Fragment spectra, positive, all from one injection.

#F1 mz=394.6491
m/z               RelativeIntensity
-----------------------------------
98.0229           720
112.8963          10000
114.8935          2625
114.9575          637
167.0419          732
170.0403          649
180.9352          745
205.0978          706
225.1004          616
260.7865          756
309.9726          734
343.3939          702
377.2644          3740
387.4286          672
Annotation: Reads as inorganic or metal-containing ion. A better scan would help confirm this. Estimated probability 0.78. tR 22.3 min. CE 35.

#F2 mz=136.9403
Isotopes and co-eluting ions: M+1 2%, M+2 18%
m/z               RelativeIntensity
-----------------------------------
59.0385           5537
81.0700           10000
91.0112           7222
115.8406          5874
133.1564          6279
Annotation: Reads as inorganic or metal-containing ion. A better scan would help confirm this. Estimated probability 0.78. tR 22.3 min. CE 35.

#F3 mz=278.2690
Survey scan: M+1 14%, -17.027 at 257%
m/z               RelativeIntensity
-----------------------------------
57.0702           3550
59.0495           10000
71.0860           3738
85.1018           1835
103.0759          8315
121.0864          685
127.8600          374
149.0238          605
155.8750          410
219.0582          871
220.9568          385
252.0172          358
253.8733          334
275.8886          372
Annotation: Tentatively 1-[2-(2-methoxyethoxy)ethoxy]decane, CCCCCCCCCCOCCOCCOC or a related isomer (C15H32O3, [M+NH4]+). Class: Organooxygen compounds. Estimated probability 0.52. tR 22.3 min. CE 35.
Assigned peaks: m/z 121.0864 C5H13O3+; m/z 103.0759 C5H11O2+; m/z 85.1018 C6H13+; m/z 71.0860 C5H11+; m/z 59.0495 C3H7O+; m/z 57.0702 C4H9+
Chance of each structure for C15H32O3 [M+NH4]+: 1-[2-(2-methoxyethoxy)ethoxy]decane, CCCCCCCCCCOCCOCCOC: 52%; 2-(1-decoxypropan-2-yloxy)ethanol, CCCCCCCCCCOCC(C)OCCO: 4%; not listed: 44%

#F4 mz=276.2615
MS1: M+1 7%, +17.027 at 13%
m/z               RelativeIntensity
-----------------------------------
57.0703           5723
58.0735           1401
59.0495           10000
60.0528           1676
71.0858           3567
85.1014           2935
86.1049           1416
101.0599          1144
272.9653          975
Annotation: Ion C16H35O3+, likely [M+H]+ of C16H34O3; structure open. The selected precursor is its M+1 isotope peak. Estimated probability 0.91. tR 22.3 min. CE 35.

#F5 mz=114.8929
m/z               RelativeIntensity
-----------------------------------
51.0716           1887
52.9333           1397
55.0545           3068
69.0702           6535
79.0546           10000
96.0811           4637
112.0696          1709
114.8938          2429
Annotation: Unknown. tR 22.3 min. CE 35.

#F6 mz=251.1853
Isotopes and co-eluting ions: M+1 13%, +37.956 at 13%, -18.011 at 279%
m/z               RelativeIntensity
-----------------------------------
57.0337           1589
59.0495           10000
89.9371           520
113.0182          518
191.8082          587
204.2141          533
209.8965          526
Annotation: [M+H]+ of C12H26O5; best candidate, uncertain: Tetrapropylene glycol, CC(O)COC(C)COC(C)COC(C)CO. Class: Organooxygen compounds. Estimated probability 0.65. tR 22.3 min. CE 35.
Assigned peaks: m/z 59.0495 C3H7O+; m/z 57.0337 C3H5O+
Chance of each structure for C12H26O5 [M+H]+: Tetrapropylene glycol, CC(O)COC(C)COC(C)COC(C)CO: 65%; CC(O)COC(C)COCC(C)OCC(C)O: 5%; not listed: 30%

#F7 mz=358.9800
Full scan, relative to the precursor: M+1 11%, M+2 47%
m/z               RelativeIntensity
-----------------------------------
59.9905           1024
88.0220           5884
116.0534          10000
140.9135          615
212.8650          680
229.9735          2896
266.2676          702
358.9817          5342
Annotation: Likely aluminium adduct ion: AlC15H8O7S+. Estimated probability 0.62. tR 22.3 min. CE 35.

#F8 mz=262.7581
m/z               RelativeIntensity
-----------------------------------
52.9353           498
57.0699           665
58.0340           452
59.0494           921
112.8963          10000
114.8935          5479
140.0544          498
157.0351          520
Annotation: Reads as inorganic or metal-containing ion. A better scan would help confirm this. Estimated probability 0.78. tR 22.3 min. CE 35.

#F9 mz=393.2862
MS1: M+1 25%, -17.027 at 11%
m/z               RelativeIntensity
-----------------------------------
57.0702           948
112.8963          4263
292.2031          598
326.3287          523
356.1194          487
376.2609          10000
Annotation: Tentatively CC(C)(C)C(=O)Nc1cc(NC(=O)C(C)(C)C)cc(NC(=O)C(C)(C)C)c1 or a related isomer (C21H33N3O3, [M+NH4]+). Class: Benzene and substituted derivatives. Estimated probability 0.51. tR 22.3 min. CE 35.
Assigned peaks: m/z 376.2609 C21H34N3O3+ loss of NH3; m/z 292.2031 C16H26N3O2+; m/z 57.0702 C4H9+
Chance of each structure for C21H33N3O3 [M+NH4]+: CC(C)(C)C(=O)Nc1cc(NC(=O)C(C)(C)C)cc(NC(=O)C(C)(C)C)c1: 42%; not listed: 58%

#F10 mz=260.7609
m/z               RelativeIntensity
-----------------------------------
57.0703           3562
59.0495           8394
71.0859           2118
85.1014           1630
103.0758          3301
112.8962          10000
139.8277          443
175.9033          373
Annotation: Unassigned. The spectrum may be mixed. tR 22.3 min. CE 35.

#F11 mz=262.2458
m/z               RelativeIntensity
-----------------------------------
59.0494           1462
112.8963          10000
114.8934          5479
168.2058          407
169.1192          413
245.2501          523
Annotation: Composition C15H33O3+; not identified further. The selected precursor is its M+1 isotope peak. The spectrum may be mixed. tR 22.3 min. CE 35.

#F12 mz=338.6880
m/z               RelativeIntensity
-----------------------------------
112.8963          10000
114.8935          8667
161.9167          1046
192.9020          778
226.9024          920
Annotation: Reads as inorganic or metal-containing ion. Estimated probability 0.65. tR 22.3 min. CE 35.

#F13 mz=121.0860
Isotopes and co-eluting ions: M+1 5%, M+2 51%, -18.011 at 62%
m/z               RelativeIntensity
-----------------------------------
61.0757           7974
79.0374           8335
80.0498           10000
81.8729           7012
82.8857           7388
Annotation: Ion formula probably C5H13O3+. Some main peaks are unassigned, so the spectrum may be mixed. tR 22.3 min. CE 35.

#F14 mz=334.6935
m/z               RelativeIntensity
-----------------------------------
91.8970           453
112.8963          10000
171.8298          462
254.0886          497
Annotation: Reads as inorganic or metal-containing ion. Estimated probability 0.65. tR 22.3 min. CE 35.

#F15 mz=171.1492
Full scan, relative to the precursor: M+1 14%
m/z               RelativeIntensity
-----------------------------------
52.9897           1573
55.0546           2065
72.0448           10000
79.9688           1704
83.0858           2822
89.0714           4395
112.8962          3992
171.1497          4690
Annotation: [M+H]+ of C9H18N2O; best candidate, uncertain: 3-Cyclohexyl-1,1-dimethylurea, CN(C)C(=O)NC1CCCCC1. Estimated probability 0.59. tR 22.3 min. CE 35.
Assigned peaks: m/z 171.1497 C9H19N2O+ precursor; m/z 89.0714 C3H9N2O+ loss of C6H10; m/z 83.0858 C6H11+ loss of C3H8N2O; m/z 72.0448 C3H6NO+ loss of C6H13N; m/z 55.0546 C4H7+
Chance of each structure for C9H18N2O [M+H]+: 3-Cyclohexyl-1,1-dimethylurea, CN(C)C(=O)NC1CCCCC1: 59%; N,N,4,4,6-pentamethyl-5,6-dihydro-1,3-oxazin-2-amine, CC1CC(C)(C)N=C(N(C)C)O1: 5%; not listed: 36%

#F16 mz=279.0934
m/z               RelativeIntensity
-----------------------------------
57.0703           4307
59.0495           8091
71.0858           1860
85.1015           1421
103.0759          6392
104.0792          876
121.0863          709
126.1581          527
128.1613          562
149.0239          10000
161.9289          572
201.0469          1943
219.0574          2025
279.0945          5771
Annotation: Ion formula probably C18H16OP+. The spectrum may be mixed. tR 22.3 min. CE 35.

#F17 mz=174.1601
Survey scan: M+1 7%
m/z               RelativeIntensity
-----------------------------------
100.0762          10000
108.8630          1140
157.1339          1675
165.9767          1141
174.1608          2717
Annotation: Ion C8H20N3O+, likely [M+H]+ of C8H19N3O; structure open. Class: Carboxylic acids and derivatives. Estimated probability 0.79. tR 22.3 min. CE 35.
Assigned peaks: m/z 174.1608 C8H20N3O+ precursor; m/z 157.1339 C8H17N2O+ loss of NH3; m/z 100.0762 C5H10NO+ loss of C3H10N2
Chance of each structure for C8H19N3O [M+H]+: N-[3-(3-aminopropylamino)propyl]acetamide, CC(=O)NCCCNCCCN: 27%; 5-(3-aminopropylamino)pentanamide, NCCCNCCCCC(N)=O: 6%; N-[2-[2-aminoethyl(methyl)amino]ethyl]-N-methylacetamide, CC(=O)N(C)CCN(C)CCN: 5%; not listed: 62%

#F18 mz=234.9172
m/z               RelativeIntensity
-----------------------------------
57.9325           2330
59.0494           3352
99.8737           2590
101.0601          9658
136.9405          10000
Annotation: Precursor loses H3PO4 to 136.9405. tR 22.3 min. CE 35.

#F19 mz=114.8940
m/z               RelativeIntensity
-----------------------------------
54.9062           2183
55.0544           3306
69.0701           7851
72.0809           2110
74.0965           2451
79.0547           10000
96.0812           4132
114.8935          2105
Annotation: No confident match or formula. tR 22.4 min. CE 35.

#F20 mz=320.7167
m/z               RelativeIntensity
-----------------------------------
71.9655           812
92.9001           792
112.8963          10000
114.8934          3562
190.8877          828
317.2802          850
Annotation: Reads as inorganic or metal-containing ion. Estimated probability 0.65. tR 22.4 min. CE 35.

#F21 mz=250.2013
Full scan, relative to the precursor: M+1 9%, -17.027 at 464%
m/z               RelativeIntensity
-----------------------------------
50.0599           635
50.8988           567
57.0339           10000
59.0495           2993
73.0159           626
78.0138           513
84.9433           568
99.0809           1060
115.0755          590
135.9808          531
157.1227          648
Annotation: Ion formula probably C12H28NO4+. Estimated probability 0.67. tR 22.4 min. CE 35.
Assigned peaks: m/z 157.1227 C9H17O2+ loss of C3H11NO2; m/z 115.0755 C6H11O2+; m/z 99.0809 C6H11O+; m/z 59.0495 C3H7O+; m/z 57.0339 C3H5O+
Chance of each structure for C12H24O4 [M+NH4]+: C=CCOCC(C)OCC(C)OCC(C)O: 31%; 2-[2-(2-prop-2-enoxypropoxy)propoxy]propan-1-ol, C=CCOC(C)COC(C)COC(C)CO: 5%; not listed: 64%

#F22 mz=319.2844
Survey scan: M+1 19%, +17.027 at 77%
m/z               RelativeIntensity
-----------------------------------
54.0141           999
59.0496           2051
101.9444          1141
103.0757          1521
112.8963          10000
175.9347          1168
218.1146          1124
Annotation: No confident match or formula. tR 22.4 min. CE 35.

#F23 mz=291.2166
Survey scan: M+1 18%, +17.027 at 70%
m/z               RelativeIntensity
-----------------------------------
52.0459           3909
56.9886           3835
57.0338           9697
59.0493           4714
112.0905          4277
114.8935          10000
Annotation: Ion formula probably C15H31O5+. A better scan would help confirm this. Some main peaks are unassigned, so the spectrum may be mixed. tR 22.4 min. CE 35.

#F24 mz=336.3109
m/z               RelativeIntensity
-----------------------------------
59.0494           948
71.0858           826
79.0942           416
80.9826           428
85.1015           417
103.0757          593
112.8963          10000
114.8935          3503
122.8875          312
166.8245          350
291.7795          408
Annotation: Unassigned. The spectrum may be mixed. tR 22.4 min. CE 35.

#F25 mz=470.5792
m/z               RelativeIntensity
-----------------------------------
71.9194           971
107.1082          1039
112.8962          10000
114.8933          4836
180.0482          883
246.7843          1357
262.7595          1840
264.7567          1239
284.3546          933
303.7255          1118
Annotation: Reads as inorganic or metal-containing ion. Estimated probability 0.80. tR 22.4 min. CE 35.

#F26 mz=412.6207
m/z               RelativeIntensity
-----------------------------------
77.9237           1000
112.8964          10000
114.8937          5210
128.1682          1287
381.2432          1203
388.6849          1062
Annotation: Reads as inorganic or metal-containing ion. Estimated probability 0.65. tR 22.4 min. CE 35.

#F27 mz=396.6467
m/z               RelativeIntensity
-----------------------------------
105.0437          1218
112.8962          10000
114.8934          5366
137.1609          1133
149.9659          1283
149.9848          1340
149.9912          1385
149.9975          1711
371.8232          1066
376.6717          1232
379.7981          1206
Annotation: Reads as inorganic or metal-containing ion. Estimated probability 0.80. tR 22.4 min. CE 35.

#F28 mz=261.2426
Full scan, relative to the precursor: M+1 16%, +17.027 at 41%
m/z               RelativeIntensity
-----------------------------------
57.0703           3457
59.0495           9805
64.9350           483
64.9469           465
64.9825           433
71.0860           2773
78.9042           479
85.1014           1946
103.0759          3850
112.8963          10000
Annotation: Ion C15H33O3+, likely [M+H]+ of C15H32O3; structure open. Class: Organooxygen compounds. Estimated probability 0.96. tR 22.4 min. CE 35.
Assigned peaks: m/z 103.0759 C5H11O2+; m/z 85.1014 C6H13+; m/z 71.0860 C5H11+; m/z 59.0495 C3H7O+; m/z 57.0703 C4H9+
Chance of each structure for C15H32O3 [M+H]+: 1-[2-(2-methoxyethoxy)ethoxy]decane, CCCCCCCCCCOCCOCCOC: 45%; not listed: 55%

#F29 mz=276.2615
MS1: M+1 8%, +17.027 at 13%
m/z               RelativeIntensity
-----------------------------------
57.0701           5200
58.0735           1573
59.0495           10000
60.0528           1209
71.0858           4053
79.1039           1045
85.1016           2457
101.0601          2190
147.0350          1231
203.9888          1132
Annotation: Ion C16H35O3+, likely [M+H]+ of C16H34O3; structure open. The selected precursor is its M+1 isotope peak. Estimated probability 0.90. tR 22.4 min. CE 35.

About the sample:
Species: Vibrio cholerae
Acquired on: Thermo Fusion Orbitrap
Study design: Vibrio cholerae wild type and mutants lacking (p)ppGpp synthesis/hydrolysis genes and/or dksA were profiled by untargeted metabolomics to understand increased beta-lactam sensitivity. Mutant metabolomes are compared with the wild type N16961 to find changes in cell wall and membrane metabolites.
Material: bacterial cells
Strain: N16961 background
Method: hilic pos
Sample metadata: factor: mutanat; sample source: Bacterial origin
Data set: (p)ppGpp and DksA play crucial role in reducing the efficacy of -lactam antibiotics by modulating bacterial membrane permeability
